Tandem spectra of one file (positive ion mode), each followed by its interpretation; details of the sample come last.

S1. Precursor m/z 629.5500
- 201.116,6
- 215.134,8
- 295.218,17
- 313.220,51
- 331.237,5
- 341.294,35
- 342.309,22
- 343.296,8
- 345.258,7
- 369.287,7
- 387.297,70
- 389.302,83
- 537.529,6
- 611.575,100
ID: Best ion formula, uncertain: C41H73O4+. A better scan would help confirm this. Some main peaks are unassigned, so the spectrum may be mixed. Eluted at 3228 s.

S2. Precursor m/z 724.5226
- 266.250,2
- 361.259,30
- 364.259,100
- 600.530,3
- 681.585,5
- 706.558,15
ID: Best ion formula, uncertain: C41H75NO7P+. Class: Glycerophospholipids. (p = 0.86). Eluted at 3241 s.
Fragment ions: 361.259: C22H35NO3+•; 364.259: C18H39NO4P+

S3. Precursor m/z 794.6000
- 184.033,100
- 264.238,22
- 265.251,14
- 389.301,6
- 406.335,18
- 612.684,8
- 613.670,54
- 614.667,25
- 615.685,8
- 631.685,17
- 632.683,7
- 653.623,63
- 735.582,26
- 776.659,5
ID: Composition C46H85NO7P+; not identified further. A better scan would help confirm this. Some main peaks are unassigned, so the spectrum may be mixed. Eluted at 3252 s.

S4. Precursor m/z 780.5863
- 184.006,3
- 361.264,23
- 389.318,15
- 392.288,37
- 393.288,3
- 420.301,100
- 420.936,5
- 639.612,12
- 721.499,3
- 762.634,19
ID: Best ion formula, uncertain: C45H83NO7P+. (p = 0.64). Eluted at 3256 s.
Fragment ions: 389.318: C29H41+

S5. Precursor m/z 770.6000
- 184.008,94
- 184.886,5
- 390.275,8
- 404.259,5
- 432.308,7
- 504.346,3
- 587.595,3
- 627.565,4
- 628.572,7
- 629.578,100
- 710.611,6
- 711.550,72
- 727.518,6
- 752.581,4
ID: Best ion formula, uncertain: C44H85NO7P+. Eluted at 3265 s.
Fragment ions: 390.275: C20H41NO4P+; 711.550: C41H78NO6P+•

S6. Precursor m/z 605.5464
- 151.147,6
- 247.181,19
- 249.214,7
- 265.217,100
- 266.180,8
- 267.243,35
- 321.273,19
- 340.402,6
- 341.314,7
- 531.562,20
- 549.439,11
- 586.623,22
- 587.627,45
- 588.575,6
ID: Composition C39H73O4+; not identified further. A better scan would help confirm this. Eluted at 3275 s.

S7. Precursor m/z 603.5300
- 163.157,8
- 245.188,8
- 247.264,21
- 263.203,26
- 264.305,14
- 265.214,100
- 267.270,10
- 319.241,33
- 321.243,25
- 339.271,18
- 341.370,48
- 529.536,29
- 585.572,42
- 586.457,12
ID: Best ion formula, uncertain: C39H71O4+. A better scan would help confirm this. Eluted at 3276 s.

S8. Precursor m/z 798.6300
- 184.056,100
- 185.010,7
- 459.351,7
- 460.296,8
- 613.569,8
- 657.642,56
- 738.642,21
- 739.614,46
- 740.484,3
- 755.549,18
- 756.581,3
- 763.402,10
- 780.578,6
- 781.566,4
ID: Best ion formula, uncertain: C44H90NNaO7P+. This ion alone may not settle the call. Eluted at 3277 s.

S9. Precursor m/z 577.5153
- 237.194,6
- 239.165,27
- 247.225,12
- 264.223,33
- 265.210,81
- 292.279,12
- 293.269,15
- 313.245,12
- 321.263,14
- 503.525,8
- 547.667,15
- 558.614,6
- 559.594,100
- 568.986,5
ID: Composition C37H69O4+; not identified further. A better scan would help confirm this. Some main peaks are unassigned, so the spectrum may be mixed. Eluted at 3282 s.

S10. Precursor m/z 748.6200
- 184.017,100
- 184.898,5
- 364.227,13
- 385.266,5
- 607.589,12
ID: Best ion formula, uncertain: C42H87NO7P+. A better scan would help confirm this. Eluted at 3296 s.

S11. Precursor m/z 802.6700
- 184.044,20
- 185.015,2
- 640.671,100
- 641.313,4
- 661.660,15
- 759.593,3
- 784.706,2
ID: Likely the lipid HexCer 40:0;O3 (C46H91NO9, [M+H]+). A better scan would help confirm this. (p = 0.77). Eluted at 3311 s.
Fragment ions: 184.044: C4H10NO7+

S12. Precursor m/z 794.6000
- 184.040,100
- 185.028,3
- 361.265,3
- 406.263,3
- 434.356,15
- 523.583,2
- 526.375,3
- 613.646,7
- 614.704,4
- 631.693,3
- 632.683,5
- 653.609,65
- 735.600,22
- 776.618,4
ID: Best ion formula, uncertain: C46H85NO7P+. A better scan would help confirm this. Eluted at 3316 s.

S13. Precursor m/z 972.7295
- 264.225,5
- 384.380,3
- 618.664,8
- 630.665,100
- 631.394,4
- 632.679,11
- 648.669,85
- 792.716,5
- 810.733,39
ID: Composition C54H102NO13+; not identified further. A better scan would help confirm this. Eluted at 3329 s.

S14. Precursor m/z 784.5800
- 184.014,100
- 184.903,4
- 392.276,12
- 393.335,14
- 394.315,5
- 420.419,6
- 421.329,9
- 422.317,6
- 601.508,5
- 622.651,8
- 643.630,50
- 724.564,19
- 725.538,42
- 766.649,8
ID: Best ion formula, uncertain: C44H83NO8P+. Eluted at 3330 s.

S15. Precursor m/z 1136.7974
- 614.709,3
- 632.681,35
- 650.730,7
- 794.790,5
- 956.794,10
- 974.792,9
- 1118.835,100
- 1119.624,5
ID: Best ion formula, uncertain: C60H114NO18+. A better scan would help confirm this. Some main peaks are unassigned, so the spectrum may be mixed. Eluted at 3335 s.

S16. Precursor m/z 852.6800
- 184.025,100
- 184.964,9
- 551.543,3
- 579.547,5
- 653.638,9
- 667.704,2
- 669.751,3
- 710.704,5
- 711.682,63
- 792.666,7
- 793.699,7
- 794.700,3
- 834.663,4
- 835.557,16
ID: Best ion formula, uncertain: C50H95NO7P+. A better scan would help confirm this. Eluted at 3338 s.

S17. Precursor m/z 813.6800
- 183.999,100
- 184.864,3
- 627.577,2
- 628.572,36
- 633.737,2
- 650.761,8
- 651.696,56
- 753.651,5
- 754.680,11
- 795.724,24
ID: Best ion formula, uncertain: C47H94N2O6P+. (p = 0.70). Eluted at 3340 s.
Fragment ions: 183.999: C3H7NO6P+; 651.696: C44H91O2+; 753.651: C46H90O5P+ (CH4N2O lost); 754.680: C46H93NO4P+ (CHNO2 lost)

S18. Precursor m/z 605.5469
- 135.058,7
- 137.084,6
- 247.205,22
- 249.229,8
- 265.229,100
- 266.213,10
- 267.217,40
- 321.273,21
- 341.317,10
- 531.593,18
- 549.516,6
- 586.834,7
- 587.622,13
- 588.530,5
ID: Best ion formula, uncertain: C39H73O4+. A better scan would help confirm this. Eluted at 3342 s.

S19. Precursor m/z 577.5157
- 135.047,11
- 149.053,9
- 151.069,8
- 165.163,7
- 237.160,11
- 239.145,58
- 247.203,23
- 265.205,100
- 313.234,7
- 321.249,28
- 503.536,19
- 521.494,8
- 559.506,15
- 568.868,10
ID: Best ion formula, uncertain: C37H69O4+. Eluted at 3348 s.

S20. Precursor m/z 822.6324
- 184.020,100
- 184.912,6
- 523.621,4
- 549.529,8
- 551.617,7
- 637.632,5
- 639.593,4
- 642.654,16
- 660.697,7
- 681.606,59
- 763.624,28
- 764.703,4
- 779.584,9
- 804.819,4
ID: Best ion formula, uncertain: C48H89NO7P+. (p = 0.58). Eluted at 3349 s.
Fragment ions: 642.654: C44H84NO+; 763.624: C46H86NO5P+•

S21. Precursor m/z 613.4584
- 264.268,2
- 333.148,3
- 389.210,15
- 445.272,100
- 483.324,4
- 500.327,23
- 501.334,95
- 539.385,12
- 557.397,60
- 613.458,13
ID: Precursor loses C4H8 to 557.397. Formula candidates: C42H61O3+ (score 0.73, explains 85%). Top candidate: [M+H]+ of C42H60O3. If C42H61O3+: assigned ions: 557.397 C38H53O3+, 539.385 C38H51O2+, 501.334 C34H45O3+, 483.324 C34H43O2+, 445.272 C30H37O3+, 389.210 C26H29O3+. Eluted at 3357 s.

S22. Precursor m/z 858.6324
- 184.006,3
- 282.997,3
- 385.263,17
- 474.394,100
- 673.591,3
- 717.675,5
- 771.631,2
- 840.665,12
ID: Composition C51H89NO7P+; not identified further. Class: Glycerophospholipids. A better scan would help confirm this. (p = 0.96). Eluted at 3359 s.
Fragment ions: 474.394: C30H52NO3+

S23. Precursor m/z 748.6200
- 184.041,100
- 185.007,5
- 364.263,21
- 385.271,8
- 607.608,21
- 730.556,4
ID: Best ion formula, uncertain: C42H87NO7P+. A better scan would help confirm this. Some main peaks are unassigned, so the spectrum may be mixed. Eluted at 3361 s.

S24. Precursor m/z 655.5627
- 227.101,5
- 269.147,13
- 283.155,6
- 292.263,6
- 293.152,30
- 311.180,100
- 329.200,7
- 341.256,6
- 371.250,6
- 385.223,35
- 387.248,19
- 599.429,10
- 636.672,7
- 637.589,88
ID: Composition C43H75O4+; not identified further. A better scan would help confirm this. Eluted at 3381 s.

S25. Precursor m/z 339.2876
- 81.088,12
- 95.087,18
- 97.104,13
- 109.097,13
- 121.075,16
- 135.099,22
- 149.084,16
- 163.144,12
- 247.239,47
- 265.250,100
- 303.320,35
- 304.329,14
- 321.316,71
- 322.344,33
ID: Best ion formula, uncertain: C21H39O3+. Some main peaks are unassigned, so the spectrum may be mixed. Eluted at 3382 s.

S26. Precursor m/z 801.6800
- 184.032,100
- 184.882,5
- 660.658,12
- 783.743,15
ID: Composition C46H94N2O6P+; not identified further. A better scan would help confirm this. Eluted at 3390 s.

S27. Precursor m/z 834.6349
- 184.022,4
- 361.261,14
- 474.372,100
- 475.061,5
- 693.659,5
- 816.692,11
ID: Composition C49H89NO7P+; not identified further. A better scan would help confirm this. Eluted at 3391 s.

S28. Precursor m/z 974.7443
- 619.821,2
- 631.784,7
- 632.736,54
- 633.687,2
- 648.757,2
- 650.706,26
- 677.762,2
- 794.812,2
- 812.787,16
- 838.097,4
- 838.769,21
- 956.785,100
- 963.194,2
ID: Best ion formula, uncertain: C54H104NO13+. A better scan would help confirm this. Eluted at 3393 s.

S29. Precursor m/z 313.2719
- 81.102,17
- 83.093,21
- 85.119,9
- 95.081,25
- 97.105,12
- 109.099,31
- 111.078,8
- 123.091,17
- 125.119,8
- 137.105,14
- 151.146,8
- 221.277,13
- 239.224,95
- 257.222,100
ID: Best ion formula, uncertain: C19H37O3+. A better scan would help confirm this. Some main peaks are unassigned, so the spectrum may be mixed. Eluted at 3394 s.

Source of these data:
Organism or sample type: Homo sapiens
MS platform: LTQ Orbitrap Velos
Preparation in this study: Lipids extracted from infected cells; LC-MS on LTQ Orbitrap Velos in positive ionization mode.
Material: cells
Treatment: icSARS-CoV delta ORF6 mutant infection
Dose: MOI 5
Method: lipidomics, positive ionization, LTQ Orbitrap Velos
Time: 36 h post-infection
Strain: 2B4
Dataset: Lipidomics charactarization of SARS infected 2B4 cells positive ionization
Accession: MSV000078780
